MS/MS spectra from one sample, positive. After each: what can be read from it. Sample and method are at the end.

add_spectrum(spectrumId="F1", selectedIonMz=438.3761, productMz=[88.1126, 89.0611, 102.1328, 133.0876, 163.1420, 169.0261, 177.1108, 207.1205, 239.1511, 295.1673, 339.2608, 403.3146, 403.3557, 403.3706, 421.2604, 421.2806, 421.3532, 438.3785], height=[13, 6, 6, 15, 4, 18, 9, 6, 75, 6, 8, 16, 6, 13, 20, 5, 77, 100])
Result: Tentative composition C23H52NO6+. This scan alone may not settle the call. It comes off at 175 s.

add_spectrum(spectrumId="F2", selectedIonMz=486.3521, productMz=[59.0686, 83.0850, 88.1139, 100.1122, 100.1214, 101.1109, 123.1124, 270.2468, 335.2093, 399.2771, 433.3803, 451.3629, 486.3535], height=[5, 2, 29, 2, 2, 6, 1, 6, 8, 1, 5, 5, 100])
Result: Tentative composition C28H49NNaO4+. Another ion of the same compound would help confirm this. It comes off at 175 s.

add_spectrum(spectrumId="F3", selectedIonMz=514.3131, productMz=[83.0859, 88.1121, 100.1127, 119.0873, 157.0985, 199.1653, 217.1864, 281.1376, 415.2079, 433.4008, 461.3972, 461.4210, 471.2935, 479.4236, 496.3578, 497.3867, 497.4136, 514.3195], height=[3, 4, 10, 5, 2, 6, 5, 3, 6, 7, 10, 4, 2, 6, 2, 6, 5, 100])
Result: Small ions: 100.1127 C6H14N+, 88.1121 C5H14N+, 83.0859 C6H11+. No confident formula. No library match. It comes off at 176 s.

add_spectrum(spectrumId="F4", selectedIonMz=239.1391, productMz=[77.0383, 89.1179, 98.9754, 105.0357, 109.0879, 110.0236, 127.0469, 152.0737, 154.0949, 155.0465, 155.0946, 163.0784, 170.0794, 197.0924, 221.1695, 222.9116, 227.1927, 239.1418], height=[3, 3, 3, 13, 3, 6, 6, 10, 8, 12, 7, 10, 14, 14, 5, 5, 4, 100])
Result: Losses from the precursor: C3H6 to 197.0924. Small ions: 110.0236 C5H4NO2+, 77.0383 C6H5+. No confident formula. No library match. It comes off at 177 s.

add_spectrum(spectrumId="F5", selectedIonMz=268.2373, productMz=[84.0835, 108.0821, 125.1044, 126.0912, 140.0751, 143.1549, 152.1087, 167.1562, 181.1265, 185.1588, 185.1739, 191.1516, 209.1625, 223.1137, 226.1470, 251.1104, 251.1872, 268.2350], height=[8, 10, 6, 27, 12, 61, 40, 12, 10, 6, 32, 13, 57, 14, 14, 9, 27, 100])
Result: Small ions: 143.1549 C8H19N2+. No confident formula. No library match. It comes off at 177 s.

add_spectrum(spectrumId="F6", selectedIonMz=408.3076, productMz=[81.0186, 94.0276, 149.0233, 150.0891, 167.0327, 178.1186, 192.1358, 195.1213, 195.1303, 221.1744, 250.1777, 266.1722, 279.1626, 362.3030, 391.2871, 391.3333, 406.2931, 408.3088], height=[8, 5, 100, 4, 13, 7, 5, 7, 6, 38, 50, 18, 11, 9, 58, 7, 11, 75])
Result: Ion C24H42NO4+, likely [M+NH4]+ of C24H38O4; structure open. Likely class: Benzene and substituted derivatives. It comes off at 178 s.
Annotated peaks: 408.3088 = C24H42NO4+ precursor | 391.2871 = C24H39O4+ (NH3 lost) | 221.1744 = C11H25O4+ | 149.0233 = C8H5O3+ | 81.0186 = CH5O4+
Chance of each structure for C24H38O4 [M+NH4]+: Bis(2-ethylhexyl) terephthalate, CCCCC(CC)COC(=O)c1ccc(C(=O)OCC(CC)CCCC)cc1: 0.30 | bis(2-ethylhexyl) benzene-1,3-dicarboxylate, CCCCC(CC)COC(=O)c1cccc(C(=O)OCC(CC)CCCC)c1: 0.09 | dioctyl benzene-1,4-dicarboxylate, CCCCCCCCOC(=O)c1ccc(C(=O)OCCCCCCCC)cc1: 0.06 | bis(6-methylheptyl) benzene-1,3-dicarboxylate, CC(C)CCCCCOC(=O)c1cccc(C(=O)OCCCCCC(C)C)c1: 0.04 | dioctyl benzene-1,3-dicarboxylate, CCCCCCCCOC(=O)c1cccc(C(=O)OCCCCCCCC)c1: 0.04 | something else: 0.47

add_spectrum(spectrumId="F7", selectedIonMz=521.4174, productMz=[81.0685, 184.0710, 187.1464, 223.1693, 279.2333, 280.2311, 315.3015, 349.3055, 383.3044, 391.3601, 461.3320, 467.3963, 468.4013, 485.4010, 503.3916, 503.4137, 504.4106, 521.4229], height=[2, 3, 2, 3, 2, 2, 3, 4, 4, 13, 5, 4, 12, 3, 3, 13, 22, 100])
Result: No confident formula. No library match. It comes off at 179 s.

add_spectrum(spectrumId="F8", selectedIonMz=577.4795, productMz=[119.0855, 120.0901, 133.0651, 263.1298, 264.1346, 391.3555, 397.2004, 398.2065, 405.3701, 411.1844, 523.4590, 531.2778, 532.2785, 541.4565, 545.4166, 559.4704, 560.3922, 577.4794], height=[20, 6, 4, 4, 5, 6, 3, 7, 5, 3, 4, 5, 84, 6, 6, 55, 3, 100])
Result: Tentative composition C36H65O5+. This scan alone may not settle the call. It comes off at 179 s.

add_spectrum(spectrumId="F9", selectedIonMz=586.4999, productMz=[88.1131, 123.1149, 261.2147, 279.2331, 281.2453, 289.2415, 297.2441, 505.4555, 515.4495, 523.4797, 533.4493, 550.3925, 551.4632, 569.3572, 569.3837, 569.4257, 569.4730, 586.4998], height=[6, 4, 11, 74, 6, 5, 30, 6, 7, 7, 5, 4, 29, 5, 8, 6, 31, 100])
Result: Losses from the precursor: NH3 to 569.4730, H2O + NH3 to 551.4632. Small ions: 88.1131 C5H14N+. No confident formula. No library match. It comes off at 179 s.

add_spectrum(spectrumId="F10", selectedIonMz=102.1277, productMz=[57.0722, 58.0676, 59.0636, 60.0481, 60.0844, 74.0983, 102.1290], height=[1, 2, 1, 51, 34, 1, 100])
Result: Tentative composition C6H16N+. It comes off at 180 s.

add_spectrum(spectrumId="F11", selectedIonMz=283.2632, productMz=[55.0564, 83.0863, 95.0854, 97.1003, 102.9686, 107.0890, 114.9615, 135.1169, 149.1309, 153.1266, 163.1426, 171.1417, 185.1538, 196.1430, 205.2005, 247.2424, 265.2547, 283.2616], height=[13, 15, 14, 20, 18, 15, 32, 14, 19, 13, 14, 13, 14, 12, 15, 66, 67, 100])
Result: Ion formula C18H35O2+; adduct and structure open. It comes off at 180 s.

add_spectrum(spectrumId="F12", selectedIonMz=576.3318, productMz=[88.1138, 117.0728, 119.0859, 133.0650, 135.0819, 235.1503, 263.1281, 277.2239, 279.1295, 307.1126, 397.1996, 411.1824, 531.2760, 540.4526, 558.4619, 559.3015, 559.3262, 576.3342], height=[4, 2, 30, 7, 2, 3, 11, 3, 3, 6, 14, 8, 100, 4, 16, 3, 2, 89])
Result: Losses from the precursor: C2H7N to 531.2760. Small ions: 119.0859 C9H11+. No confident formula. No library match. It comes off at 181 s.

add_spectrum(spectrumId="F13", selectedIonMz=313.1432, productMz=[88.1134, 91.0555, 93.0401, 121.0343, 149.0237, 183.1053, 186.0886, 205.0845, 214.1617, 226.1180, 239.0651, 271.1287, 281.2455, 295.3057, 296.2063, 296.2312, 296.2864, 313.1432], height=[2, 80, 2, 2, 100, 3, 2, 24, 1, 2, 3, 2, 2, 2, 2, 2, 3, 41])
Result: Ion formula C19H21O4+; adduct and structure open. This scan alone may not settle the call. It comes off at 182 s.

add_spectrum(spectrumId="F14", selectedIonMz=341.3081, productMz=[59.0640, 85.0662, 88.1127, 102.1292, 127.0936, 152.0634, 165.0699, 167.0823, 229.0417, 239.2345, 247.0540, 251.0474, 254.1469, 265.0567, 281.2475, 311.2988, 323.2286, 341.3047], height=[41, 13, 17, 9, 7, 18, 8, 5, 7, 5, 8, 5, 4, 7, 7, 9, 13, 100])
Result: Losses from the precursor: CH2O to 311.2988. Small ions: 88.1127 C5H14N+. No confident formula. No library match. It comes off at 183 s.

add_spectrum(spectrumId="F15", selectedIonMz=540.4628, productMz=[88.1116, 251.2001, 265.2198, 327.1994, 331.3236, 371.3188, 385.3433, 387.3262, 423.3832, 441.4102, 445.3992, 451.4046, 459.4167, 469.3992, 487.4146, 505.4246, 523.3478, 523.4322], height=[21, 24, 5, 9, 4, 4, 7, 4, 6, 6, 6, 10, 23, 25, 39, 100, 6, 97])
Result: Tentative composition C32H62NO5+. It comes off at 184 s.
Annotated peaks: 505.4246 = C32H57O4+ (H2O + NH3 lost) | 487.4146 = C32H55O3+ (2 H2O + NH3 lost) | 441.4102 = C31H53O+ (CH9NO4 lost) | 423.3832 = C27H51O3+ | 251.2001 = C16H27O2+

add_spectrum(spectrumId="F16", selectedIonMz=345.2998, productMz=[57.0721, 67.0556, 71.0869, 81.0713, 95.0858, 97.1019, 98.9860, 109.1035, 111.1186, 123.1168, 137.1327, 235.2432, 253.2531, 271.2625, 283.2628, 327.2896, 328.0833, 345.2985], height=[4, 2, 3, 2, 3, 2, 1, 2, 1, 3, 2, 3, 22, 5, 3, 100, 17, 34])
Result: A weak lead: MG 17:0, C20H40O4, [M+H]+. It comes off at 185 s.
Annotated peaks: 345.2985 = C20H41O4+ precursor | 327.2896 = C20H39O3+ (H2O lost) | 271.2625 = C17H35O2+ (C3H6O2 lost) | 253.2531 = C17H33O+ (C3H8O3 lost)

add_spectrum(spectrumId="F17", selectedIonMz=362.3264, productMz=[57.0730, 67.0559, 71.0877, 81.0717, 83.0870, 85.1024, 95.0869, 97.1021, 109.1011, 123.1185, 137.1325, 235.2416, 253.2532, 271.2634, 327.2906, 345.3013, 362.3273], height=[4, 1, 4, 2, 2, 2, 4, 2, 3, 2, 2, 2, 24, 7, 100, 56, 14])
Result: Likely the lipid MG 17:0 (C20H40O4, [M+NH4]+). It comes off at 185 s.
Annotated peaks: 362.3273 = C20H44NO4+ precursor | 345.3013 = C20H41O4+ (NH3 lost) | 327.2906 = C20H39O3+ (H2O + NH3 lost) | 271.2634 = C17H35O2+ (C3H9NO2 lost) | 253.2532 = C17H33O+

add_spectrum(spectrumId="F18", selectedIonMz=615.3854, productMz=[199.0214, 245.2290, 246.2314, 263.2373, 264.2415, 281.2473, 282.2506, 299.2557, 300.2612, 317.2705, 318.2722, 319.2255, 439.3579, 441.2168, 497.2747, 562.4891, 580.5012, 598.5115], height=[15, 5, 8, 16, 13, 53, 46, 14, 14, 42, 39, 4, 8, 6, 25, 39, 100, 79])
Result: Ion formula C34H56NaO8+; adduct and structure open. Another ion of the same compound would help confirm this. It comes off at 187 s.

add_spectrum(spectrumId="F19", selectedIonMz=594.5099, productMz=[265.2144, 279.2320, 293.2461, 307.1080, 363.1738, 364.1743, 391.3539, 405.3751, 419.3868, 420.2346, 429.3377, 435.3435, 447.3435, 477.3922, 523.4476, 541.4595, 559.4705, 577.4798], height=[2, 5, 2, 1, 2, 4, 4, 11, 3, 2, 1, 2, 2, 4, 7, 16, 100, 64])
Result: Ion C36H68NO5+, likely [M+NH4]+ of C36H64O5; structure open. It comes off at 189 s.
Annotated peaks: 577.4798 = C36H65O5+ (NH3 lost) | 559.4705 = C36H63O4+ (H2O + NH3 lost) | 541.4595 = C36H61O3+ (2 H2O + NH3 lost) | 477.3922 = C30H53O4+ | 405.3751 = C27H49O2+ | 279.2320 = C18H31O2+

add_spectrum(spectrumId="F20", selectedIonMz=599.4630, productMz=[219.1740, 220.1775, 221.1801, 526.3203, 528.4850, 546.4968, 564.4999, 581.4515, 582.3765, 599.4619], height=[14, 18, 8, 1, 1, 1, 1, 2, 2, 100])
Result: Tentative composition C36H64NaO5+. Another ion of the same compound would help confirm this. It comes off at 189 s.

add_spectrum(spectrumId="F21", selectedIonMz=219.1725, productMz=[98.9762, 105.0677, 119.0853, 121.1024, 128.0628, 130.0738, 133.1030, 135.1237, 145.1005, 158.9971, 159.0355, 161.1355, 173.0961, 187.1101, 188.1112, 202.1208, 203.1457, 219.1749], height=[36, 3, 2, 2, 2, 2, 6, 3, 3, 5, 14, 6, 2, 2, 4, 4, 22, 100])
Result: Small ions: 119.0853 C9H11+. No confident formula. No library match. It comes off at 190 s.

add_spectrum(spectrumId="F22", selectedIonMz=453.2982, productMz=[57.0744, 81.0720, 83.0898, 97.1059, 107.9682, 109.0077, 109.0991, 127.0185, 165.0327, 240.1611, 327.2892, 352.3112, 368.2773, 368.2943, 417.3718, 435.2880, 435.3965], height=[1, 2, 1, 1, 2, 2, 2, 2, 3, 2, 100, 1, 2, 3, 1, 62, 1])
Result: Ion C22H46O7P+, likely [M+H]+ of C22H45O7P; structure open. It comes off at 191 s.
Annotated peaks: 435.2880 = C22H44O6P+ (H2O lost) | 327.2892 = C20H39O3+
Chance of each structure for C22H45O7P [M+H]+: CCCCCCCCCCCCCCCCC(=O)OCC(O)COP(=O)(OC)OC (in silico): 0.15 | something else: 0.85

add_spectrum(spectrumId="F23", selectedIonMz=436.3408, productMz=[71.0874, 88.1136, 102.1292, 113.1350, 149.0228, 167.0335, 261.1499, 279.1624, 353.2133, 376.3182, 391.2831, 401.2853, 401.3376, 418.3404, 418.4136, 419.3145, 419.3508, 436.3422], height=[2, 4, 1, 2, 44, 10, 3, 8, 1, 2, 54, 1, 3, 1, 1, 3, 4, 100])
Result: Tentative composition C26H46NO4+. This scan alone may not settle the call. It comes off at 198 s.
Annotated peaks: 436.3422 = C26H46NO4+ precursor | 419.3145 = C26H43O4+ (NH3 lost) | 391.2831 = C24H39O4+ (C2H7N lost) | 167.0335 = C8H7O4+ | 149.0228 = C8H5O3+

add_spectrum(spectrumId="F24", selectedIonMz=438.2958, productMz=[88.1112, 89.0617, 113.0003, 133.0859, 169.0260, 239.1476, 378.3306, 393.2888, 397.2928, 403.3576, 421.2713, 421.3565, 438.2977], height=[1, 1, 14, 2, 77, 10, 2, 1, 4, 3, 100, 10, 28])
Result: Losses from the precursor: NH3 to 421.2713. Tentative formulas, best first: C21H45NO6P+ (score 0.46, explains 72%). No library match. It comes off at 199 s.

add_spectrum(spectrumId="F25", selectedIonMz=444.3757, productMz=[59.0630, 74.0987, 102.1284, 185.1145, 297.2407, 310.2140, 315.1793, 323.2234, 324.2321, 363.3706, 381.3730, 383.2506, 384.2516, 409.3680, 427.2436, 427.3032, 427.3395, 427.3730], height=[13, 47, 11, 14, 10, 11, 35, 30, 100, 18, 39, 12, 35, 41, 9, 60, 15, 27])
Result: Small ions: 102.1284 C6H16N+. No confident formula. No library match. It comes off at 200 s.

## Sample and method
Run type: pooled QC
Method: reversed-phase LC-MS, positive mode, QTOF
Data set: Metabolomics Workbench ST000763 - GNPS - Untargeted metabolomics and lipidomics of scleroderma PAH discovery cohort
